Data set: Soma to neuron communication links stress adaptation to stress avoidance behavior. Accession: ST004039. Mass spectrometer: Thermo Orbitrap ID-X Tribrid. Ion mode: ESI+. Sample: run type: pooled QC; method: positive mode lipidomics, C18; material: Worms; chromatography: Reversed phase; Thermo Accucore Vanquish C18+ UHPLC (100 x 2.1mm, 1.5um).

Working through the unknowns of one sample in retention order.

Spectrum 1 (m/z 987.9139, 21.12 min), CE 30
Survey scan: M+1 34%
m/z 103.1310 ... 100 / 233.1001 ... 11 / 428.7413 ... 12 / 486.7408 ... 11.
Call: Tentative composition C63H120NO6+. The selected precursor is its M+1 isotope peak.

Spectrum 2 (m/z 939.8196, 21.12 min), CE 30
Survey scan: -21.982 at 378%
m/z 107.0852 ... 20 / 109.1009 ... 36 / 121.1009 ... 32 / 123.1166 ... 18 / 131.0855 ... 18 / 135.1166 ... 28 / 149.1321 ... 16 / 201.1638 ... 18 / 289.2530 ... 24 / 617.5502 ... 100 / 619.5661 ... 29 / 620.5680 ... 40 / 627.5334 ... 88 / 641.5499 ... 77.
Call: Tentative composition C60H108NO6+.

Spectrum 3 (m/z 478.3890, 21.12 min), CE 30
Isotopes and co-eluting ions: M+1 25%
m/z 88.1119 ... 100 <C5H14N+> / 102.1275 ... 4 <C6H16N+>.
Call: The ion is C29H52NO4+. Estimated probability 0.97.

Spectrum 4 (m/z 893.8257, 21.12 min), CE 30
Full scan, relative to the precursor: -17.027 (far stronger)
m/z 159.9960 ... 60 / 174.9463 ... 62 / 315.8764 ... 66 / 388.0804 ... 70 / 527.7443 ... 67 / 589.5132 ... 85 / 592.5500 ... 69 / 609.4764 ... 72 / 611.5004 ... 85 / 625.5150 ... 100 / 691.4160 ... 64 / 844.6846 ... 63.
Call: The ion is C55H109N2O6+. This ion alone may not settle the call.

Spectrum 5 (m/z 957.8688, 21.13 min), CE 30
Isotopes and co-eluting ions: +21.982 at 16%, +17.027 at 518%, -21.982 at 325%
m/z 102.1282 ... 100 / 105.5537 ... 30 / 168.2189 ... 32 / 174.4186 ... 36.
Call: Tentative composition C61H114NO6+. The selected precursor is its M+1 isotope peak. Estimated probability 0.76.

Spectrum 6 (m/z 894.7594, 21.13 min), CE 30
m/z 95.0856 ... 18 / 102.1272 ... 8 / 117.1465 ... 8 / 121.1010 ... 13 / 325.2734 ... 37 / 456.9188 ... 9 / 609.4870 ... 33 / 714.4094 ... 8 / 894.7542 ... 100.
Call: Tentative composition C56H102NaO6+. The spectrum may be mixed.

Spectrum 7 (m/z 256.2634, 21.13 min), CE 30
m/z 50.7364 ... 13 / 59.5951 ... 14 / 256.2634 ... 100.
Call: Tentative composition C16H34NO+. May be an in-source fragment.

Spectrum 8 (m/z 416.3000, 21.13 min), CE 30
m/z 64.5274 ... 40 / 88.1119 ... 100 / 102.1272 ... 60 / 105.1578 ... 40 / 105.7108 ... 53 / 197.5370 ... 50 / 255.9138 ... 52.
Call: Tentative composition C22H42NO6+. This scan alone may not settle the call. Much of the strong signal is not assigned to this ion.

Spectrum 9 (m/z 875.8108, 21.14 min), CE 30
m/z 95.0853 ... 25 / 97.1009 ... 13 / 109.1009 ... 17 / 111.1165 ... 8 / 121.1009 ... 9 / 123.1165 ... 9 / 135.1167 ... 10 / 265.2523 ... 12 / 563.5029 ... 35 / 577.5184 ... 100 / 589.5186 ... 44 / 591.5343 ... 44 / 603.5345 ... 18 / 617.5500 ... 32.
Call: Small ions: 135.1167 C10H15+, 123.1165 C9H15+, 121.1009 C9H13+, 111.1165 C8H15+, 109.1009 C8H13+, 97.1009 C7H13+, 95.0853 C7H11+. No confident formula. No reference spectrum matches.

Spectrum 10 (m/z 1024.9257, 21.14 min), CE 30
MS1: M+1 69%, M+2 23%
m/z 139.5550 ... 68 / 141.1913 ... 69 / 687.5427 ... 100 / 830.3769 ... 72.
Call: Tentative composition C66H122NO6+. This scan alone may not settle the call. Much of the strong signal is not assigned to this ion.

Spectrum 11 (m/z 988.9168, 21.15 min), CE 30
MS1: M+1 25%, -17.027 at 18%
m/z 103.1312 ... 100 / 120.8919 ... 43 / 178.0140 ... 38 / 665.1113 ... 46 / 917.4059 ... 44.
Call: Tentative composition C63H120NO6+. The selected precursor is its M+2 isotope peak.

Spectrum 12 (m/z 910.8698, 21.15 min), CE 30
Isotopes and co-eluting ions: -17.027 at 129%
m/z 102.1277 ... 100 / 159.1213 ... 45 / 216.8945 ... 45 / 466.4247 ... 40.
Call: The ion is C57H114NO6+. The selected precursor is its M+2 isotope peak. Estimated probability 0.96.

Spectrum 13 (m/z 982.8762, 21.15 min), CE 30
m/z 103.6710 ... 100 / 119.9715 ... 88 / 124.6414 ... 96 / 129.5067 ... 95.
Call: Tentative composition C63H116NO6+. This scan alone may not settle the call. Much of the strong signal is not assigned to this ion.

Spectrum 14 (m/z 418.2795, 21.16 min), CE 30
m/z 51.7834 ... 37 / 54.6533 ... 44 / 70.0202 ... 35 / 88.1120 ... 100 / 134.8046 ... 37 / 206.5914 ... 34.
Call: Tentative composition C21H40NO7+. This ion alone may not settle the call. Much of the strong signal is not assigned to this ion.

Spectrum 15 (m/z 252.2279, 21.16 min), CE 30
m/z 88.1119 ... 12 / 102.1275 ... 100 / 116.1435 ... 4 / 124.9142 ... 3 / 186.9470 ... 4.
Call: Small ions: 102.1275 C6H16N+, 88.1119 C5H14N+. No confident formula. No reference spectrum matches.

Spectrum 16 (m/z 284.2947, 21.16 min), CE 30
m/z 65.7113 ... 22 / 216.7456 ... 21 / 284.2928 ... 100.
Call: Tentative composition C18H38NO+. This scan alone may not settle the call.

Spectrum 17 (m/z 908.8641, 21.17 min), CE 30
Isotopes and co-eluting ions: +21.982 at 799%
m/z 95.0855 ... 19 <C7H11+> / 102.1275 ... 100 / 119.0855 ... 20 <C9H11+> / 121.1015 ... 19 <C9H13+> / 135.1168 ... 19 <C10H15+> / 151.8110 ... 15 / 286.8983 ... 16 / 339.2891 ... 61 <C21H39O3+> / 465.4198 ... 16 / 623.5035 ... 66.
Call: Tentative composition C57H114NO6+. Estimated probability 0.76.

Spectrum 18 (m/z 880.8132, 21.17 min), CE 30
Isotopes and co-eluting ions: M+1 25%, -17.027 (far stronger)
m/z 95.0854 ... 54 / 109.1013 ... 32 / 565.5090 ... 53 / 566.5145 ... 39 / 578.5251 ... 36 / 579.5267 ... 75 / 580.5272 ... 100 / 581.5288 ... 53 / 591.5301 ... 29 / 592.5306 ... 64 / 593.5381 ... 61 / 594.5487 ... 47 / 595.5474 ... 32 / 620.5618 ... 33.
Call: Tentative composition C55H108NO6+. The selected precursor is its M+2 isotope peak.

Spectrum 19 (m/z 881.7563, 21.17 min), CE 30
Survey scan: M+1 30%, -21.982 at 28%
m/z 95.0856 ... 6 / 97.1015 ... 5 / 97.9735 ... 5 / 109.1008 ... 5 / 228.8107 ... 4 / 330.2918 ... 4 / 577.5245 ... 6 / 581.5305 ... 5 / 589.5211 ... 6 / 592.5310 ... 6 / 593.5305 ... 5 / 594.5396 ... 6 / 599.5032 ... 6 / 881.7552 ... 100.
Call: The ion is C55H102NaO6+. This ion alone may not settle the call.

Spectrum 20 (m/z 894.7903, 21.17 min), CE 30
m/z 95.0855 ... 41 <C7H11+> / 109.1013 ... 33 <C8H13+> / 121.1012 ... 28 <C9H13+> / 325.2740 ... 32 <C20H37O3+> / 593.5358 ... 80 / 594.5425 ... 100 / 595.5436 ... 37 / 598.4931 ... 26 <C39H66O4+•> / 604.5383 ... 58 / 605.5474 ... 30 <C39H73O4+> / 606.5451 ... 45 <C38H72NO4+> / 609.4911 ... 65 / 625.5256 ... 28 / 626.5178 ... 58.
Call: Tentative composition C58H104NO5+. Estimated probability 0.66. The spectrum may be mixed.

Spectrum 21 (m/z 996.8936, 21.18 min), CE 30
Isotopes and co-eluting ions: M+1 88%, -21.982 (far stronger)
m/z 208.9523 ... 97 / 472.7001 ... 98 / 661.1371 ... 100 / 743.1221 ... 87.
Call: Tentative composition C64H118NO6+. This scan alone may not settle the call. Much of the strong signal is not assigned to this ion.

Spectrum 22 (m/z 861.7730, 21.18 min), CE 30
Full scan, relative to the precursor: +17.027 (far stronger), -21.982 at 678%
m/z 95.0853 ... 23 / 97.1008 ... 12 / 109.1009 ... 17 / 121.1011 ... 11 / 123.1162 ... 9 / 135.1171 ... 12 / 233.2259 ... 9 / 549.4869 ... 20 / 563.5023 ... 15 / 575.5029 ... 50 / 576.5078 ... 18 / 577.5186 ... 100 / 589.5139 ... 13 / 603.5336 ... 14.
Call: Tentative composition C54H102NO6+.

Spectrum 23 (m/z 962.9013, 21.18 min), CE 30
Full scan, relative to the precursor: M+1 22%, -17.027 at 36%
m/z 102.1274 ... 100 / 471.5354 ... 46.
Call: Tentative composition C61H118NO6+. The selected precursor is its M+2 isotope peak. Estimated probability 0.71.

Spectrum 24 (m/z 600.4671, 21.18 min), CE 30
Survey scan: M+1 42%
m/z 89.0594 ... 79 <C4H9O2+> / 133.0856 ... 100 <C6H13O3+> / 136.9443 ... 14 / 177.1117 ... 18 <C8H17O4+> / 207.1201 ... 14 / 403.0603 ... 16.
Call: [M+NH4]+ of C30H62O10; probably Polidocanol, CCCCCCCCCCCCOCCOCCOCCOCCOCCOCCOCCOCCOCCO or a near isomer. Estimated probability 0.85.
Ranked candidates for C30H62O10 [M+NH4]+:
- 0.85 Polidocanol, CCCCCCCCCCCCOCCOCCOCCOCCOCCOCCOCCOCCOCCO
- 0.15 other

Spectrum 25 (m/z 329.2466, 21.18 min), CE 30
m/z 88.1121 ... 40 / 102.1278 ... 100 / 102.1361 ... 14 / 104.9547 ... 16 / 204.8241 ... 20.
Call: Small ions: 102.1278 C6H16N+, 88.1121 C5H14N+. Ranked ion formulas (unconfirmed): C17H34ClN4+ (57% of fragment height). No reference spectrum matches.

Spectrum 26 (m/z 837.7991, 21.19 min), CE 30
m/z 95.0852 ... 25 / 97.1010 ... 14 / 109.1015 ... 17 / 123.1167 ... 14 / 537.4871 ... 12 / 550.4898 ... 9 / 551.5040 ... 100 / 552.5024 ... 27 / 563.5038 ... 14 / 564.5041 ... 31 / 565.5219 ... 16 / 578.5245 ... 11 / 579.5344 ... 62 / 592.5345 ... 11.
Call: Small ions: 123.1167 C9H15+, 97.1010 C7H13+, 95.0852 C7H11+. No confident formula. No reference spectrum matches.

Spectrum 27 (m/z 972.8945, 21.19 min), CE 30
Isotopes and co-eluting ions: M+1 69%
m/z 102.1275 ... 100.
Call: Tentative composition C62H118NO6+. Estimated probability 0.65.

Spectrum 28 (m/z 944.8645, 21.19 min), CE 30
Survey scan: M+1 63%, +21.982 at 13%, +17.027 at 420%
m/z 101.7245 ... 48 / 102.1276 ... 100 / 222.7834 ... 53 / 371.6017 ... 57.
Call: Tentative composition C60H114NO6+. This scan alone may not settle the call. Much of the strong signal is not assigned to this ion.

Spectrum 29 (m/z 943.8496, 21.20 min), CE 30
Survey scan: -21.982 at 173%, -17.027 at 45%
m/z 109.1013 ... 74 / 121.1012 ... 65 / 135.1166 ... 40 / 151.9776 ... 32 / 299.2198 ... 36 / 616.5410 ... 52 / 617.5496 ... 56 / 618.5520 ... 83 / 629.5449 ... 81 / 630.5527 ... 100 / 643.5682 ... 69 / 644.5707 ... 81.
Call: The ion is C60H112NO6+. The selected precursor is its M+1 isotope peak.
